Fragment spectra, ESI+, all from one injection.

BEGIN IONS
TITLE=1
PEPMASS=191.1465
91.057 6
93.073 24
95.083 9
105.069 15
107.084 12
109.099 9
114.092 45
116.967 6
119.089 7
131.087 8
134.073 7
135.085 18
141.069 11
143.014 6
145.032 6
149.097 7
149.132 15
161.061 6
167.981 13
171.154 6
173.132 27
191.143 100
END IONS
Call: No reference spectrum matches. Formula: undetermined. It comes off at 387 s.

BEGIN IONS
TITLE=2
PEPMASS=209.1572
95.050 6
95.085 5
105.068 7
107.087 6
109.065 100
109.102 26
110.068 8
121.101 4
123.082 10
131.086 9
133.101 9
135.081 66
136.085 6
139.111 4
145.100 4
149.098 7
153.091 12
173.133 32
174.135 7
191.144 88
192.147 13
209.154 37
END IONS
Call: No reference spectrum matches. Formula: undetermined. It comes off at 361 s.

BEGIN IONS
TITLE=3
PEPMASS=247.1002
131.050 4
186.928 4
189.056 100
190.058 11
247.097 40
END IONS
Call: Likely formula C14H14O4 ([M+H]+, ion C14H15O4+). Confidence 0.87. It comes off at 383 s.
Annotated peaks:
189.056: C11H9O3+ (C3H6O lost)
247.097: C14H15O4+ (precursor)
Chance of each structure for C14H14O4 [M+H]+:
Diallyl phthalate, C=CCOC(=O)c1ccccc1C(=O)OCC=C, p=0.24
bis(prop-2-enyl) benzene-1,4-dicarboxylate, C=CCOC(=O)c1ccc(C(=O)OCC=C)cc1, p=0.03
something else, p=0.73

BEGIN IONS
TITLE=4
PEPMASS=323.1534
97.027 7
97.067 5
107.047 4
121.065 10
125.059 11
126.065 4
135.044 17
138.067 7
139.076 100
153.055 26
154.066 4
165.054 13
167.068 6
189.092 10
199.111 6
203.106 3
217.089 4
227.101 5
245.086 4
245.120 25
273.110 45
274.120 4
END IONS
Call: [M+H]+ of C17H22O6; a weak lead is COC1(C)C(O)C(=O)C(C)=C(Oc2cc(C)cc(O)c2C)C1O or something close to it. A better scan would help confirm this. Confidence 0.51. It comes off at 347 s.
Annotated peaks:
121.065: C8H9O+
125.059: C7H9O2+ (C10H14O4 lost)
135.044: C8H7O2+ (C9H16O4 lost)
139.076: C8H11O2+ (C9H12O4 lost)
153.055: C8H9O3+ (C9H14O3 lost)
189.092: C12H13O2+ (C5H10O4 lost)
199.111: C14H15O+ (C3H8O5 lost)
245.120: C15H17O3+ (C2H6O3 lost)
Chance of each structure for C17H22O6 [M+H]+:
COC1(C)C(O)C(=O)C(C)=C(Oc2cc(C)cc(O)c2C)C1O, p=0.39
Aculeatusquinone C, COC1(C)C(O)C(O)=C(C)C(=O)C1Oc1cc(C)cc(O)c1C, p=0.13
something else, p=0.48

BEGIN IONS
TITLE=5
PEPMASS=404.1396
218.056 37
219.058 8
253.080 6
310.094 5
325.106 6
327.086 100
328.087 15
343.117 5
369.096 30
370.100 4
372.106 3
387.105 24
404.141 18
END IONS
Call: Tentatively COc1cc(C2=CC(=O)OC2CC(=O)O)c(OC)c(O)c1-c1ccc(O)cc1 (C20H18O8, [M+NH4]+). Confidence 0.51. It comes off at 333 s.
Annotated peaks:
310.094: C14H16NO7+ (C6H6O lost)
325.106: C19H17O5+ (CH5NO3 lost)
327.086: C18H15O6+ (C2H7NO2 lost)
343.117: C19H19O6+ (CH3NO2 lost)
369.096: C20H17O7+ (H2O + NH3 lost)
387.105: C20H19O8+ (NH3 lost)
Chance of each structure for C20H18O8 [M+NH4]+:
COc1cc(C2=CC(=O)OC2CC(=O)O)c(OC)c(O)c1-c1ccc(O)cc1, p=0.51
Terphenolide, COc1cc(-c2ccc(O)cc2)c(OC)c(O)c1C1=CC(=O)OC1CC(=O)O, p=0.15
Diferulic acid, COc1cc(C=CC(=O)O)cc(-c2cc(C=CC(=O)O)cc(OC)c2O)c1O, p=0.04
something else, p=0.30

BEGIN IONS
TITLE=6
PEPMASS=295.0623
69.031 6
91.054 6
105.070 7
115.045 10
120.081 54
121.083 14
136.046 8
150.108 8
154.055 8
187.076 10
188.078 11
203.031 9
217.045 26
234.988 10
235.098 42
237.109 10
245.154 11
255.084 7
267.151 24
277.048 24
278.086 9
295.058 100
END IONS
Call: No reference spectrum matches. Formula: undetermined. Low-mass fragments fit 105.070 C8H9+. It comes off at 358 s.

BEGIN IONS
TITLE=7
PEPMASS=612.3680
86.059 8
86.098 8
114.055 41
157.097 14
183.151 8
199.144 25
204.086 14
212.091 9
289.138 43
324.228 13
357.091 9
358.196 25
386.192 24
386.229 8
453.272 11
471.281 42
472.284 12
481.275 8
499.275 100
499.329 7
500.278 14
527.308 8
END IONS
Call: Likely Destruxin Ed1, CCC(C)C1NC(=O)C2CCCN2C(=O)C(CC(O)CO)OC(=O)CCNC(=O)C(C)N(C)C(=O)C(C(C)C)N(C)C1=O or a close isomer (C29H49N5O9, [M+H]+). Likely class: Peptidomimetics. Confidence 0.82. It comes off at 366 s.
Annotated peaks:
86.059: C4H8NO+
114.055: C5H8NO2+
157.097: C7H13N2O2+
199.144: C10H19N2O2+
289.138: C7H21N4O8+
324.228: C17H30N3O3+
357.091: C14H17N2O9+
386.192: C17H28N3O7+
386.229: C18H32N3O6+
453.272: C22H37N4O6+ (C7H13NO3 lost)
471.281: C22H39N4O7+ (C7H11NO2 lost)
499.275: C23H39N4O8+ (C6H11NO lost)
527.308: C25H43N4O8+ (C4H7NO lost)
Chance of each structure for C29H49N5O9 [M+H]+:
Destruxin Ed1, CCC(C)C1NC(=O)C2CCCN2C(=O)C(CC(O)CO)OC(=O)CCNC(=O)C(C)N(C)C(=O)C(C(C)C)N(C)C1=O, p=0.82
something else, p=0.18

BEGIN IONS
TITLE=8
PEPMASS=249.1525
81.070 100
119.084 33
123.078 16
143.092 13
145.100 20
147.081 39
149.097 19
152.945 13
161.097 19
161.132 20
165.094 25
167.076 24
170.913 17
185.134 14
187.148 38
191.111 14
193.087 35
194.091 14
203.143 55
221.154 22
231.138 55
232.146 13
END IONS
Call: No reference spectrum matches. Formula: undetermined. Losses from the precursor: CH2O2 + H2O to 185.134. It comes off at 364 s.

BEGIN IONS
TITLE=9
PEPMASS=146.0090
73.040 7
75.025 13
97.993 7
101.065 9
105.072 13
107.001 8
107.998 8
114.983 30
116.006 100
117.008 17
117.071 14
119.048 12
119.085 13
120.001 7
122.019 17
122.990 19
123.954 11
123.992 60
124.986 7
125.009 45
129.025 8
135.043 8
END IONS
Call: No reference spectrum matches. Formula: undetermined. It comes off at 386 s.

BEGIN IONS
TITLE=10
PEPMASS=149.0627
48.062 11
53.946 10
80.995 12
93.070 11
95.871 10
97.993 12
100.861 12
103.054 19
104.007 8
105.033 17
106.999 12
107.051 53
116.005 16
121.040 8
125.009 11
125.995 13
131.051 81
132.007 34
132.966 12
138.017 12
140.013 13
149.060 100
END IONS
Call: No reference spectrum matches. Formula: undetermined. Losses from the precursor: H2O to 131.051, C2H2O to 107.051. It comes off at 367 s.

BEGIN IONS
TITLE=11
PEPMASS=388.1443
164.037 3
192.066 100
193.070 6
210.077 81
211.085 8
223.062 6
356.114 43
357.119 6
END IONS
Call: Tentatively CC=Cc1[nH]cc(C(=O)c2c(OC)cc(OC)cc2C(=O)OC)c(=O)c1OC (C20H21NO7, [M+H]+). Confidence 0.57. It comes off at 389 s.
Annotated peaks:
192.066: C10H10NO3+ (C10H12O4 lost)
210.077: C10H12NO4+ (C10H10O3 lost)
223.062: C11H11O5+ (C9H11NO2 lost)
356.114: C19H18NO6+ (CH4O lost)
Chance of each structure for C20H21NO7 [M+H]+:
CC=Cc1[nH]cc(C(=O)c2c(OC)cc(OC)cc2C(=O)OC)c(=O)c1OC, p=0.57
something else, p=0.43

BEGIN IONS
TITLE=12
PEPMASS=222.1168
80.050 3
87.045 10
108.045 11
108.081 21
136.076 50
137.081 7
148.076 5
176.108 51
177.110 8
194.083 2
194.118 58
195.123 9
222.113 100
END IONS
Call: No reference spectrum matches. Formula: undetermined. Low-mass fragments fit 87.045 C4H7O2+. It comes off at 334 s.

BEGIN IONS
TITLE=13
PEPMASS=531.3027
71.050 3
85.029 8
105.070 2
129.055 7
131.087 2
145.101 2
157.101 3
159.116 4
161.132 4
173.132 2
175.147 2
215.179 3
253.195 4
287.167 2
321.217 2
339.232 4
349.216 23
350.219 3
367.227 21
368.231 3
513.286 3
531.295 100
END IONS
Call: Likely Proscillaridin, CC1OC(OC2C=C3CCC4C(CCC5(C)C(c6ccc(=O)oc6)CCC45O)C3(C)CC2)C(O)C(O)C1O or a close isomer (C30H42O8, [M+H]+). Likely class: Steroids and steroid derivatives. Confidence 0.78. It comes off at 398 s.
Annotated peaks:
71.050: C4H7O+
85.029: C4H5O2+
105.070: C8H9+
129.055: C6H9O3+
131.087: C10H11+
145.101: C11H13+
157.101: C12H13+
159.116: C12H15+
161.132: C12H17+
173.132: C13H17+
215.179: C16H23+
253.195: C19H25+
339.232: C23H31O2+ (C7H12O6 lost)
349.216: C24H29O2+ (C6H14O6 lost)
367.227: C24H31O3+ (C6H12O5 lost)
513.286: C30H41O7+ (H2O lost)
531.295: C30H43O8+ (precursor)
Chance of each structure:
Proscillaridin, CC1OC(OC2C=C3CCC4C(CCC5(C)C(c6ccc(=O)oc6)CCC45O)C3(C)CC2)C(O)C(O)C1O as [M+H]+, p=0.49
CC1OC(OC2CCC3(C)C4CCC5(C)C(c6ccc(=O)oc6)CCC5(O)C4CCC3(O)C2)C(O)C(O)C1O as [M+H-H2O]+, p=0.11
CC1OC(OC2CCC=C3CCC4C(CCC5(C)C(c6ccc(=O)oc6)CCC45O)C32C)C(O)C(O)C1O as [M+H]+, p=0.10
CC1OC(OC2C=C3CCC4C(CCC5(C)C6CCC45OC=C6C=CC(=O)O)C3(C)CC2)C(O)C(O)C1O as [M+H]+, p=0.06
something else, p=0.24

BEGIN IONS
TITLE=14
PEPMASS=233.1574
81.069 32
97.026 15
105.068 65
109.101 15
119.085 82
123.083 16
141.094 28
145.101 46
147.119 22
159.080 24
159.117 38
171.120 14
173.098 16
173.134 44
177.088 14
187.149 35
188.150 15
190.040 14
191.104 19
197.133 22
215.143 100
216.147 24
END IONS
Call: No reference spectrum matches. Formula: undetermined. It comes off at 351 s.

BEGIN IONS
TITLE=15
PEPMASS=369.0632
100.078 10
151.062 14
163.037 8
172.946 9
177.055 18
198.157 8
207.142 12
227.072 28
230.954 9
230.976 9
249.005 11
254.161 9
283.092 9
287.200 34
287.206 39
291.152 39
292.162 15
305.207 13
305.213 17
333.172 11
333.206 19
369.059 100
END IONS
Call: Tentative composition C17H14NaO8+. A better scan would help confirm this. It comes off at 378 s.

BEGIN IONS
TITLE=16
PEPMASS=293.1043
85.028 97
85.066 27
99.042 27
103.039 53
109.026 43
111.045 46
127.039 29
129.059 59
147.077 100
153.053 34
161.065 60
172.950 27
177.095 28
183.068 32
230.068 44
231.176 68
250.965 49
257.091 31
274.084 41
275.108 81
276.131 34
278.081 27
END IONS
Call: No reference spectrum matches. Formula: undetermined. Low-mass fragments fit 103.039 C4H7O3+, 85.028 C4H5O2+. It comes off at 348 s.

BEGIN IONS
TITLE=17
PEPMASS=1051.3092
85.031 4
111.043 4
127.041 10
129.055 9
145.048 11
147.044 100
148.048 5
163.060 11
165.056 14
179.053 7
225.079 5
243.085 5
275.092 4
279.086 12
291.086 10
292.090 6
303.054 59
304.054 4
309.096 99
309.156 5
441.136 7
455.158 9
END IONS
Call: Likely formula C47H54O27 ([M+H]+, ion C47H55O27+). Likely class: Flavonoids. Confidence 0.95. It comes off at 338 s.
Annotated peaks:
127.041: C6H7O3+
129.055: C6H9O3+
147.044: C9H7O2+
163.060: C6H11O5+
165.056: C9H9O3+
243.085: C11H15O6+
279.086: C14H15O6+
291.086: C15H15O6+
309.096: C15H17O7+
309.156: C13H25O8+
441.136: C27H21O6+
Chance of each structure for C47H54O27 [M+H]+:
Camelliquercetiside A, CC1OC(OCC2OC(Oc3c(-c4ccc(O)c(O)c4)oc4cc(O)cc(O)c4c3=O)C(OC(=O)C=Cc3ccc(O)cc3)C(OC3OCC(O)C(O)C3O)C2O)C(O)C(OC2OC(CO)C(O)C(O)C2O)C1O, p=0.11
something else, p=0.89

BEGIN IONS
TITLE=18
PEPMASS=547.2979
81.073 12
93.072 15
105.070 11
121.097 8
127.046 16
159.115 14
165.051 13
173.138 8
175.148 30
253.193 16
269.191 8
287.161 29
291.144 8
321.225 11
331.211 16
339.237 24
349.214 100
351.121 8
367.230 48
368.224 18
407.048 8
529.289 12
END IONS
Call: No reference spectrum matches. Formula candidates: C28H43N4O5S+ (score 0.16, explains 84%). Losses from the precursor: C6H12O6 to 367.230. Low-mass fragments fit 105.070 C8H9+. It comes off at 381 s.

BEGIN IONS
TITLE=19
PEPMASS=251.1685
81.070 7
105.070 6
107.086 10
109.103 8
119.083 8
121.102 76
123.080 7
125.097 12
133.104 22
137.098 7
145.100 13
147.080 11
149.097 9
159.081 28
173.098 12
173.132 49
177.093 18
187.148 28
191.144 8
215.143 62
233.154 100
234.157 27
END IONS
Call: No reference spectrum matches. Formula: undetermined. It comes off at 350 s.

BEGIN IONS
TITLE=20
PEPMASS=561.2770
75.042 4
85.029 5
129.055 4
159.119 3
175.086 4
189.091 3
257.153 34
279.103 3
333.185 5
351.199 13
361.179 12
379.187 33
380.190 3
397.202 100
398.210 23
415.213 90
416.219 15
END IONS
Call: Likely formula C30H40O10 ([M+H]+, ion C30H41O10+). A better scan would help confirm this. Confidence 0.81. It comes off at 393 s.
Annotated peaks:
85.029: C4H5O2+
257.153: C17H21O2+
333.185: C23H25O2+
351.199: C23H27O3+
397.202: C24H29O5+ (C6H12O5 lost)
415.213: C24H31O6+ (C6H10O4 lost)

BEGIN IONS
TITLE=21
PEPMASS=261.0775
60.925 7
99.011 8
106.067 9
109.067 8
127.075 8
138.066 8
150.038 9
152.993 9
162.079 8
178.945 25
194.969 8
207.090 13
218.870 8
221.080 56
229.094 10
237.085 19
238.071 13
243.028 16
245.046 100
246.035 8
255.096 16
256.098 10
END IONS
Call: Tentative composition C14H13O5+. Confidence 0.52. It comes off at 346 s.
Annotated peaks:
245.046: C13H9O5+ (CH4 lost)

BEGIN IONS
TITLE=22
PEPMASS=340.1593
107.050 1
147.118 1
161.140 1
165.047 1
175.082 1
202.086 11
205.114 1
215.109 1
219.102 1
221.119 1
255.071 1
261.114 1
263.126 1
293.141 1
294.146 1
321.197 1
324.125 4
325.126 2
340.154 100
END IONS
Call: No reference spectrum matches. Formula: undetermined. Low-mass fragments fit 161.140 C6H17N4O+, 147.118 C11H15+. It comes off at 356 s.

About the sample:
Mass spectrometer: Maxis II HD Bruker q-TOF
Method: filtering window 2 Da
Material: NIH natural products library plate 15
Dataset: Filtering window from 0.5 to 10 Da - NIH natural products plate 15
